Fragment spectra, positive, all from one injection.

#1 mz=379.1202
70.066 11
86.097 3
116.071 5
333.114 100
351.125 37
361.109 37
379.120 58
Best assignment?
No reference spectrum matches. Formula candidates: C23H15N4O2+, score 0.77. If right, neutral C23H14N4O2, [M+H]+. Assuming C23H15N4O2+: assigned ions: 361.109 C23H13N4O+, 351.125 C22H15N4O+, 333.114 C22H13N4+. Neutral losses: H2O to 361.109, CO to 351.125, CH2O2 to 333.114. Retention 657 s.

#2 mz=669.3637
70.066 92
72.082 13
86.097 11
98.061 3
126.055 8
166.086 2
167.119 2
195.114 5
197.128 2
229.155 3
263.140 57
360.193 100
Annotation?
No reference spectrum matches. No formula scored well. Low-mass fragments fit 126.055 C6H8NO2+, 86.097 C5H12N+. Retention 662 s.

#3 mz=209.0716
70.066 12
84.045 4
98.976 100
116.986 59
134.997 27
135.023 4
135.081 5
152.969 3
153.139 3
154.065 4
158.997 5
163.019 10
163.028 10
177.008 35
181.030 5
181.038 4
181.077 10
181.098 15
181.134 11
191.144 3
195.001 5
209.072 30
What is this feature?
Best ion formula, uncertain: C13H9N2O+. Another ion of the same compound would help confirm this. Much of the strong signal is not assigned to this ion. Retention 670 s.

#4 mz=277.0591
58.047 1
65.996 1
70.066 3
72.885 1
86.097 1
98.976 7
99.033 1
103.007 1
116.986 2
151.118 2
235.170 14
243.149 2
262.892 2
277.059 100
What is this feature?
Ion formula C14H10N2NaO3+; adduct and structure open. Another ion of the same compound would help confirm this. Retention 671 s.

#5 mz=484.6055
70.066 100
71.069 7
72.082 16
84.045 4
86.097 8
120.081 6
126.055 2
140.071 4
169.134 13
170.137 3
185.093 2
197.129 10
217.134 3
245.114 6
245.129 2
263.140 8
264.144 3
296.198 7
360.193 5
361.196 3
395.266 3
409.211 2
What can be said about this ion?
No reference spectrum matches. No formula scored well. Low-mass fragments fit 169.134 C9H17N2O+, 120.081 C8H10N+, 86.097 C5H12N+. Retention 671 s.

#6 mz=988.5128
70.066 2 C4H8N+
71.920 2
215.783 2
319.327 2
399.063 2
408.349 2 C25H46NO3+
458.238 3
490.136 2
557.307 4
601.334 10
653.692 2
705.338 3
784.473 3
841.446 13 C39H62N8NaO11+
944.490 3
988.513 100 precursor
Best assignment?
Best ion formula, uncertain: C48H71N9NaO12+. Another ion of the same compound would help confirm this. (p = 0.73). Retention 672 s.

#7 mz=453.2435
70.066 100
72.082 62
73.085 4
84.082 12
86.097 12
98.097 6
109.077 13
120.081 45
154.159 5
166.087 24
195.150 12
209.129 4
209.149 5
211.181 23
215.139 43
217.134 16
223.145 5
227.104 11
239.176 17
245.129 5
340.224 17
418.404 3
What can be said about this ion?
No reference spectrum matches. No formula scored well. Low-mass fragments fit 166.087 C9H12NO2+, 120.081 C8H10N+, 109.077 C6H9N2+, 98.097 C6H12N+, 86.097 C5H12N+. Often a marker: 120.081 (phenylalanine immonium); isomers are possible. Retention 674 s.

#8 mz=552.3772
58.056 4
70.066 100 C4H8N+
72.082 33 C4H10N+
84.081 4
86.097 59 C5H12N+
116.071 9 C5H10NO2+
146.959 4
183.150 17 C10H19N2O+
211.145 19 C11H19N2O2+
215.140 4 C10H19N2O3+
217.135 4 C13H17N2O+
225.124 4 C11H17N2O3+
229.155 76 C11H21N2O3+
235.108 5 C12H15N2O3+
242.920 4
324.232 5
326.206 4
360.979 5
433.712 5
437.278 4 C22H37N4O5+
455.406 4
461.291 4
What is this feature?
Best ion formula, uncertain: C28H50N5O6+. (p = 0.50). Retention 676 s.

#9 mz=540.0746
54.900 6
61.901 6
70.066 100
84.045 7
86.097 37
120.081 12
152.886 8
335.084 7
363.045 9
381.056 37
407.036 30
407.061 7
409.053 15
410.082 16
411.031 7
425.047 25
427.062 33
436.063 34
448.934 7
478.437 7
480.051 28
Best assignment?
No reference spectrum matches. No formula scored well. Low-mass fragments fit 120.081 C8H10N+, 86.097 C5H12N+. Often a marker: 86.097 (leucine or isoleucine immonium); isomers are possible. Retention 677 s.

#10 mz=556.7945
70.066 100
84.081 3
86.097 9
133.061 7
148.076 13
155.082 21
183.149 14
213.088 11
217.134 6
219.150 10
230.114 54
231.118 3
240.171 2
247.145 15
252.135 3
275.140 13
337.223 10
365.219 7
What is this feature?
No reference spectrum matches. No formula scored well. Low-mass fragments fit 155.082 C7H11N2O2+, 86.097 C5H12N+. Retention 677 s.

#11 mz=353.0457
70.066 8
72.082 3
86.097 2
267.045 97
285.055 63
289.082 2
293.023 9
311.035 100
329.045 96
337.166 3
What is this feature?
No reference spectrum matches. No formula scored well. Neutral losses: C2H2O to 311.035, C3H2O3 to 267.045. Retention 682 s.

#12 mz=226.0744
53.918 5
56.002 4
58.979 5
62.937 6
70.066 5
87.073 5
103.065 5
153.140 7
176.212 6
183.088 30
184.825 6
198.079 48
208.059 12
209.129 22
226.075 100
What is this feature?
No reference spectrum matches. No formula scored well. Neutral losses: CO to 198.079. Low-mass fragments fit 70.066 C4H8N+. Retention 683 s.

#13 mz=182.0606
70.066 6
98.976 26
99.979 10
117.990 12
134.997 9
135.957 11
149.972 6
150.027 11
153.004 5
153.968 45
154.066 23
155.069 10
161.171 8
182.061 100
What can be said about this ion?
Best ion formula, uncertain: C12H8NO+. Another ion of the same compound would help confirm this. Retention 683 s.

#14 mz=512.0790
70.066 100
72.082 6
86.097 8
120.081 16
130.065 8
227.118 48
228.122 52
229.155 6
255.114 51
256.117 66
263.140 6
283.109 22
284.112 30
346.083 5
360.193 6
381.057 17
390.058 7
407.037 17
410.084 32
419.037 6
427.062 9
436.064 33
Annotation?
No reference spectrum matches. No formula scored well. Low-mass fragments fit 130.065 C9H8N+, 120.081 C8H10N+, 86.097 C5H12N+, 72.082 C4H10N+. Often a marker: 120.081 (phenylalanine immonium); isomers are possible. Retention 685 s.

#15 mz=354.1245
59.050 8
103.076 34
167.155 2
195.150 3
258.856 2
266.094 2
268.048 13
286.059 11
293.096 12 C20H11N3+•
307.111 4
308.119 100 C21H14N3+ (CH2O2 lost)
311.035 5
312.038 28
326.130 10 C21H16N3O+ (CO lost)
330.049 28
336.114 30 C22H14N3O+ (H2O lost)
339.100 15
354.125 64 precursor
Identity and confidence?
Best ion formula, uncertain: C22H16N3O2+. (p = 0.80). Retention 685 s.

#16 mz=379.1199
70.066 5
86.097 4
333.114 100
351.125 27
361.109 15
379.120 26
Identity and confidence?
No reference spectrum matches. Formula candidates: C23H15N4O2+, score 0.78. If right, neutral C23H14N4O2, [M+H]+. Assuming C23H15N4O2+: fragments: 361.109 C23H13N4O+, 351.125 C22H15N4O+, 333.114 C22H13N4+. Neutral losses: H2O to 361.109, CO to 351.125, CH2O2 to 333.114. Retention 685 s.

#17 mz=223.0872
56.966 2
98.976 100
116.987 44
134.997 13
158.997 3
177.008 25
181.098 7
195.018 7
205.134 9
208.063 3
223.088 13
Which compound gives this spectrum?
Ion formula C14H11N2O+; adduct and structure open. Another ion of the same compound would help confirm this. Much of the strong signal is not assigned to this ion. Retention 686 s.

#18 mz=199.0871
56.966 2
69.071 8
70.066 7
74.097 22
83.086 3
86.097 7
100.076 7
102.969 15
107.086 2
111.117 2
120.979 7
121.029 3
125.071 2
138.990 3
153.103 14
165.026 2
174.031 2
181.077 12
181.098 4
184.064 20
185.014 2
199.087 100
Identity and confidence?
Likely formula C12H10N2O ([M+H]+, ion C12H11N2O+). Retention 686 s.

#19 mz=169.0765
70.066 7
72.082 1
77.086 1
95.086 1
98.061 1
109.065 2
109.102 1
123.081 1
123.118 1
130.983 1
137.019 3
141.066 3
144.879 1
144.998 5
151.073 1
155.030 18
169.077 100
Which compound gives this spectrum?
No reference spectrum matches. No formula scored well. Retention 688 s.

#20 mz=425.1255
70.066 17
95.942 2
120.045 2
124.101 2
139.046 3
146.060 2
169.076 11 C11H9N2+
185.071 2
201.138 3
208.832 2
213.066 10 C12H9N2O2+
252.077 18 C14H10N3O2+
295.111 15 C20H13N3+•
296.332 3
306.103 3
308.119 11 C21H14N3+
318.103 4 C22H12N3+
333.115 4 C22H13N4+ (C2H4O4 lost)
335.130 100 C22H15N4+ (C2H2O4 lost)
363.124 5
381.136 29 C23H17N4O2+ (CO2 lost)
425.126 12 precursor
Which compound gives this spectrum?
Best ion formula, uncertain: C24H17N4O4+. (p = 0.61). Retention 688 s.
Candidates for C24H16N4O4 [M+H]+, with the chance of each: O=C(O)c1ccc2c(n1)-c1nc3nc4c(cc3cc1CC2)CCc1ccc(C(=O)O)nc1-4: 6% | 2-(23,24-dihydroporphyrin-5-ylmethylidene)propanedioic acid, O=C(O)C(=Cc1c2nc(cc3ccc(cc4ccc(cc5nc1C=C5)[nH]4)[nH]3)C=C2)C(=O)O: 5% | O=C(O)C1=Cc2c([nH]c3ccccc23)C(c2nc(C(=O)O)cc3c2[nH]c2ccccc23)N1 (in silico): 4% | not listed: 85%

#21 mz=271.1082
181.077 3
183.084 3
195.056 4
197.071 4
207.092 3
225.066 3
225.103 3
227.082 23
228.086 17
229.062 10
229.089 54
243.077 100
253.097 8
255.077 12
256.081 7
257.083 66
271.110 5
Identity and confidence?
Likely formula C15H14N2O3 ([M+H]+, ion C15H15N2O3+). Retention 692 s.

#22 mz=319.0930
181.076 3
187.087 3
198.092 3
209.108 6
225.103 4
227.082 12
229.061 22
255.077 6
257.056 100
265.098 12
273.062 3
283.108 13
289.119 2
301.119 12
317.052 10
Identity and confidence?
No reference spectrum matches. Formula candidates: C15H15N2O6+, score 0.48; C11H21NaO7P+, score 0.10. Retention 693 s.

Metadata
Source: Pseudomonas fluorescens
Instrument: Q Exactive
Preparation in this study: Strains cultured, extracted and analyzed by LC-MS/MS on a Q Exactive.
Strain: PgKB31
Dataset: Tiny Earth JGI strains Batch 1
Repository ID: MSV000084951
